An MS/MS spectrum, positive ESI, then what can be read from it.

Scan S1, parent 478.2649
++++ > 50 %: 123.093	155.070	433.208 [C20H33O10+]	435.223 [C20H35O10+] | +++ 20–50 %: 124.096	130.160 [C8H20N+]	149.072	407.176 | ++ 5–20 %: 102.092 [C5H12NO+]	103.077 [C5H11O2+]	167.083	168.086 [C5H14NO5+]	173.083	210.022	217.109	239.997	289.042	320.831	395.078	461.240 [C22H37O10+]
Result: Tentative composition C22H40NO10+. This ion alone may not settle the call. RT 3.2 min.

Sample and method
Organism or sample type: Homo sapiens
Mass spectrometer: Q Exactive
Preparation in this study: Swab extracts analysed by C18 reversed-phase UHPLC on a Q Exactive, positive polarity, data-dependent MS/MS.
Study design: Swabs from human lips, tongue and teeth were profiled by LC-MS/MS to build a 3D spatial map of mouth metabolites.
Material: mouth swab
Method: C18 RP-UHPLC, Q Exactive, positive mode
Project: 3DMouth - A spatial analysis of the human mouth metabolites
